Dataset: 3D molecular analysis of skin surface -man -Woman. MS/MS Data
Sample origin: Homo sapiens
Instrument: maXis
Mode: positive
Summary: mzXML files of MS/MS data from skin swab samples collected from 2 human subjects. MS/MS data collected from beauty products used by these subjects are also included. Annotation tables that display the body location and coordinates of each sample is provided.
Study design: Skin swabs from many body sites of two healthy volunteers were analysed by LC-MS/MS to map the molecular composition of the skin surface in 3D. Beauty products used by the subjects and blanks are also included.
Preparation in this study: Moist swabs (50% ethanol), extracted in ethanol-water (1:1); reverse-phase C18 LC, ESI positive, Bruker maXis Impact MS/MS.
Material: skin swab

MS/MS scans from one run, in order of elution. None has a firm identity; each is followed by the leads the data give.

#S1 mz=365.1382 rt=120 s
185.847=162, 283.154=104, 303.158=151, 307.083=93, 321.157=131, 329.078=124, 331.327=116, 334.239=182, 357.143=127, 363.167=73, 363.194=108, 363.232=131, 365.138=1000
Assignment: Best ion formula, uncertain: C20H22NaO5+. This ion alone may not settle the call. Some main peaks are unassigned, so the spectrum may be mixed.

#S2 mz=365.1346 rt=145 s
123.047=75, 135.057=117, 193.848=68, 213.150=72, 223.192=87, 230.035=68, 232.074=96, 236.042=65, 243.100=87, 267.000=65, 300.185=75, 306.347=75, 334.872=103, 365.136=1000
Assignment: Best ion formula, uncertain: C20H22NaO5+. This ion alone may not settle the call.

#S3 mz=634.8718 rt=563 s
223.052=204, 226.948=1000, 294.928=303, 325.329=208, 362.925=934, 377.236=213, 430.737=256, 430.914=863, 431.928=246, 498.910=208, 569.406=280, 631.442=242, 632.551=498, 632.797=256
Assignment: Likely inorganic or metal-containing ion.

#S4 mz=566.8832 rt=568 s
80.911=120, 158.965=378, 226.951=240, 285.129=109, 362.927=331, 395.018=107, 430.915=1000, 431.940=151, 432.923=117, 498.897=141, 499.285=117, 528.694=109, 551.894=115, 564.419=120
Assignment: Likely inorganic or metal-containing ion. This scan alone may not settle the call.

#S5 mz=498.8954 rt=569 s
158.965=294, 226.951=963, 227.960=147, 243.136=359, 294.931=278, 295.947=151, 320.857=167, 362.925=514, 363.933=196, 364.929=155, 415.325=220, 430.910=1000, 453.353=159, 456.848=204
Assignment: Likely inorganic or metal-containing ion.

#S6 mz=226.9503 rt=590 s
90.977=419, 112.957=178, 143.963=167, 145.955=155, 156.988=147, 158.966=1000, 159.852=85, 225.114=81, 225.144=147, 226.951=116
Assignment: Likely inorganic or metal-containing ion.

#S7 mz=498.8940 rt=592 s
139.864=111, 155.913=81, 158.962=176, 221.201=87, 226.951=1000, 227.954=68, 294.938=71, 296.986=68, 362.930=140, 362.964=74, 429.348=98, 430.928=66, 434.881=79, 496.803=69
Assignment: Likely inorganic or metal-containing ion.

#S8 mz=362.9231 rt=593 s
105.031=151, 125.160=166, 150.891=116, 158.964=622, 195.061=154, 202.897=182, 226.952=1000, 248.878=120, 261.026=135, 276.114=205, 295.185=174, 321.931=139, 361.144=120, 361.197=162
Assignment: Likely inorganic or metal-containing ion. This scan alone may not settle the call.

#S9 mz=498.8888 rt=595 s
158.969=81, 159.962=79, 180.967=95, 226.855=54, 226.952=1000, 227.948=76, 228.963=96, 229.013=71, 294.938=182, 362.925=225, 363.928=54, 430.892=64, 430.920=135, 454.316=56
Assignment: Likely inorganic or metal-containing ion.

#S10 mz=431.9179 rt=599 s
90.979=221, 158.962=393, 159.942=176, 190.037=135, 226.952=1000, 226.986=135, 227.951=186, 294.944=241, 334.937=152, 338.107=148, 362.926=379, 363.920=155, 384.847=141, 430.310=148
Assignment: Likely inorganic or metal-containing ion.

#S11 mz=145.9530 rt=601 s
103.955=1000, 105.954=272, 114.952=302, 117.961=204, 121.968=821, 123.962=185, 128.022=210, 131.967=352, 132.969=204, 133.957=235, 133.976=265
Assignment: Likely inorganic or metal-containing ion.
